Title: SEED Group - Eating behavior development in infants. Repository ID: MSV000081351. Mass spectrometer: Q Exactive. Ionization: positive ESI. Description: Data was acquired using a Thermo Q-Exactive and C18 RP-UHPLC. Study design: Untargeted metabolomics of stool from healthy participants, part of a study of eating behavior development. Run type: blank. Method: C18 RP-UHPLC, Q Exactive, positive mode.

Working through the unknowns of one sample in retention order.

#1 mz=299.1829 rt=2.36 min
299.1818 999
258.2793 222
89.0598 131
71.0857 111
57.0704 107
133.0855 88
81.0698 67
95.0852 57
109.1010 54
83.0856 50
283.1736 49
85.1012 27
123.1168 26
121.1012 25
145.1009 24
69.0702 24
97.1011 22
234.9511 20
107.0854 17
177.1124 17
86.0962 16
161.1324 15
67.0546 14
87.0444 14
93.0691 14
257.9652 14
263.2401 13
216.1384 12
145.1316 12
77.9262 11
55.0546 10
Formula: undetermined. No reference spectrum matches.

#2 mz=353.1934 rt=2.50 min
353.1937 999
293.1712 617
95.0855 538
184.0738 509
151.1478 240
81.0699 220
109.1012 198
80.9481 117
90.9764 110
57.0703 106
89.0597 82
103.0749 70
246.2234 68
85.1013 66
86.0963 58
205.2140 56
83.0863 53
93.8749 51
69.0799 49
Formula candidates: C17H30NaO6+ (73% of fragment height). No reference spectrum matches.

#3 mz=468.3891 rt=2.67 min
89.0597 999
133.0858 647
85.1012 225 C6H13+
57.0704 210 C4H9+
71.0858 164 C5H11+
283.1739 162 C12H27O7+
177.1122 97
91.9247 80
451.3633 69 C24H51O7+ (loss of NH3)
73.0650 61 C4H9O+
249.7433 52
437.2198 47
213.0697 47
311.2160 46
103.8808 42
106.9027 40
Tentatively Hexaethylene glycol monododecyl ether, CCCCCCCCCCCCOCCOCCOCCOCCOCCOCCO or a related isomer (C24H50O7, [M+NH4]+). Confidence 0.55.
Ranked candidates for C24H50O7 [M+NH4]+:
0.55 Hexaethylene glycol monododecyl ether, CCCCCCCCCCCCOCCOCCOCCOCCOCCOCCO
0.45 none of these

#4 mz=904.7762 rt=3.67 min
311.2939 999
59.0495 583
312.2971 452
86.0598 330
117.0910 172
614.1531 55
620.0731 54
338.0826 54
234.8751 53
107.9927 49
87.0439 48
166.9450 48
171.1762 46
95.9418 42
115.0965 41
Formula: undetermined. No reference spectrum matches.

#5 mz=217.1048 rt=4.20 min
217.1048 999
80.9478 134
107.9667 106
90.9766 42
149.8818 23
Reads as inorganic or metal-containing ion. Confidence 0.80.

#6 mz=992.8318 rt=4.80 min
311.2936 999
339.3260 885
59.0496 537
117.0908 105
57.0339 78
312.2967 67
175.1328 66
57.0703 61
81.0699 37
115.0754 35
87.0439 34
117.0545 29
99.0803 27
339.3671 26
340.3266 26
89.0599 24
Formula: undetermined. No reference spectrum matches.

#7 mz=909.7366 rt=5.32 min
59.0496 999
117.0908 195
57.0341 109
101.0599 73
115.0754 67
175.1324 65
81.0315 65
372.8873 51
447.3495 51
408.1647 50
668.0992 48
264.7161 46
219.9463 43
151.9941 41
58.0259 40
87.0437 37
Formula: undetermined. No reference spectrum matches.

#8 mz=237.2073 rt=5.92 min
112.1121 999 C7H14N+
72.0810 442 C4H10N+
129.1386 292 C7H17N2+
84.0808 160 C5H10N+
123.0916 103 C7H11N2+
58.0656 49 C3H8N+
125.1075 45 C7H13N2+
168.1495 31
237.2077 26 C13H25N4+ precursor
113.1154 25
Ion C13H25N4+, likely [M+H]+ of C13H24N4; structure open. Confidence 0.74.
